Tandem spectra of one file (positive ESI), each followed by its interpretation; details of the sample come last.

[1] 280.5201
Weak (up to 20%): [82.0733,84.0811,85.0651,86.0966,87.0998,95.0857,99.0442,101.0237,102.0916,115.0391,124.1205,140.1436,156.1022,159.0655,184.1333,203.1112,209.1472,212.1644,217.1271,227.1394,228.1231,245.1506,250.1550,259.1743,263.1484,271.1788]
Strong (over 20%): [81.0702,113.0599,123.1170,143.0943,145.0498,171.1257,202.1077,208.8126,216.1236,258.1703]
Unknown. Elutes at 2.5 min.

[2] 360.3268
Weak (up to 20%): [80.9482,82.9454,89.9104,163.0757,288.3287,320.1219,322.2877]
Strong (over 20%): [105.0701 [C8H9+],122.0967 [C8H12N+],184.8898,360.3264 [precursor]]
Tentatively C16 0 N-Acyl 2-phenylethylamine, CCCCCCCCCCCCCCCC(=O)NCCc1ccccc1 or a related isomer (C24H41NO, [M+H]+). Likely class: Fatty Acyls. (p = 0.54). Elutes at 7.1 min.
Ranked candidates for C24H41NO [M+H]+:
0.54 C16 0 N-Acyl 2-phenylethylamine, CCCCCCCCCCCCCCCC(=O)NCCc1ccccc1
0.46 none of these

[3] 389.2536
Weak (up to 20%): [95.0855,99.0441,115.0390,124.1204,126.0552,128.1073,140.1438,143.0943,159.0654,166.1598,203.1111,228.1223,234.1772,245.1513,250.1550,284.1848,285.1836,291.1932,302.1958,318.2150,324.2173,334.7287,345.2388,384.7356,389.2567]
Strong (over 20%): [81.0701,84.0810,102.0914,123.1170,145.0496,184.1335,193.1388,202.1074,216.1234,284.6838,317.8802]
Fragments with one fitting formula: 166.1598 C11H20N+, 123.1170 C9H15+, 115.0390 C5H7O3+, 102.0914 C5H12NO+, 99.0441 C5H7O2+, 95.0855 C7H11+, 84.0810 C5H10N+, 81.0701 C6H9+. Possible markers: 84.0810 (lysine or pipecolate immonium). Elutes at 4.0 min.

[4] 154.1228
Weak (up to 20%): [81.0701 [C6H9+ loss of C3H7NO],83.0494 [C5H7O+ loss of C4H9N],84.0808 [C5H10N+ loss of C4H6O],86.0967 [C5H12N+ loss of C4H4O],95.0857 [C7H11+ loss of C2H5NO],98.0602 [C5H8NO+ loss of C4H8],109.1012 [C8H13+ loss of CH3NO],111.0556,112.0759 [C6H10NO+ loss of C3H6],112.1122 [C7H14N+ loss of C2H2O],126.0915 [C7H12NO+ loss of C2H4]]
Strong (over 20%): [154.1229 [precursor]]
Ion C9H16NO+, likely [M+H]+ of C9H15NO; structure open. (p = 0.75). Elutes at 2.6 min.

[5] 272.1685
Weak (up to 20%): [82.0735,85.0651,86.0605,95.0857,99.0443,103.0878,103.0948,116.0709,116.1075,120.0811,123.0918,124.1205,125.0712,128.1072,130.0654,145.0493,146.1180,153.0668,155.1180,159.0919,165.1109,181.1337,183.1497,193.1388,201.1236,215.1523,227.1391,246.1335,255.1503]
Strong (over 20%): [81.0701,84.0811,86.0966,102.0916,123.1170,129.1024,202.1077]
Fragments with one fitting formula: 146.1180 C7H16NO2+, 129.1024 C6H13N2O+, 128.1072 C7H14NO+, 123.1170 C9H15+, 102.0916 C5H12NO+, 95.0857 C7H11+, 86.0966 C5H12N+, 84.0811 C5H10N+, 81.0701 C6H9+. Possible markers: 86.0966 (leucine or isoleucine immonium), 84.0811 (lysine or pipecolate immonium). Elutes at 2.1 min.

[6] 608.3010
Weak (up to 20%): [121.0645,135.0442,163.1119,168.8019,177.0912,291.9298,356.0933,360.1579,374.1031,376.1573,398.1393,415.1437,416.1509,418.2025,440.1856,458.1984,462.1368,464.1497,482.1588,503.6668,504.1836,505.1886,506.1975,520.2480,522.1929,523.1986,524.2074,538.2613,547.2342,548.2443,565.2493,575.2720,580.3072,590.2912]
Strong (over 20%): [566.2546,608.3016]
Mass differences fit C3H6 to 566.2546. Formula candidates: C38H42NO6+ 0.70. If C38H42NO6+: main product ions: 590.2912 C38H40NO5+, 580.3072 C37H42NO5+, 566.2546 C35H36NO6+, 548.2443 C35H34NO5+, 538.2613 C34H36NO5+, 524.2074 C32H30NO6+, 522.1929 C32H28NO6+, 520.2480 C34H34NO4+, 506.1975 C32H28NO5+, 482.1588 C29H24NO6+, 464.1497 C29H22NO5+, 458.1984 C28H28NO5+, 440.1856 C28H26NO4+, 418.2025 C26H28NO4+, 416.1509 C25H22NO5+, 398.1393 C25H20NO4+, 374.1031 C22H16NO5+, 356.0933 C22H14NO4+, 177.0912 C11H13O2+, 163.1119 C11H15O+, 135.0442 C8H7O2+, 121.0645 C8H9O+. Elutes at 5.0 min.

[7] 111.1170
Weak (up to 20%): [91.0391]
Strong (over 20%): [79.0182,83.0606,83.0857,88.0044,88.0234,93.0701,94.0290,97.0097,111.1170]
Ion formula probably C8H15+. May be an in-source fragment. Elutes at 3.8 min.

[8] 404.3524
Weak (up to 20%): [81.0700,83.0859,95.0857 [C7H11+],97.1016,107.0857,113.0600,118.0866 [C5H12NO2+],119.0862,121.1013,123.1169,133.1012,135.1172,147.1164,148.0757,161.1326,203.1789,245.2268,263.2368,287.2378]
Strong (over 20%): [105.0701 [C8H9+],122.0966 [C8H12N+],386.3424 [C26H44NO+ loss of H2O]]
Tentatively 10-hydroxy-N-(2-phenylethyl)octadecanamide, CCCCCCCCC(O)CCCCCCCCC(=O)NCCc1ccccc1 or a related isomer (C26H45NO2, [M+H]+). Likely class: Fatty Acyls. (p = 0.51). Elutes at 6.2 min.
Ranked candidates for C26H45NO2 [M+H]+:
0.07 CCCCCCC(O)CCCCCCCCCCC(=O)NCCc1ccccc1 (in silico)
0.05 CCCCCCCCCC(O)CCCCCCCC(=O)NCCc1ccccc1 (in silico)
0.04 10-hydroxy-N-(2-phenylethyl)octadecanamide, CCCCCCCCC(O)CCCCCCCCC(=O)NCCc1ccccc1
0.84 none of these

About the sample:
Species: Homo sapiens
Instrument: Q Exactive
Clinical group: no disease reported
Method: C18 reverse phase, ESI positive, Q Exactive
Extract: methanol-water (1:1)
Material: tooth powder
Dataset: phase2 1000 teeth
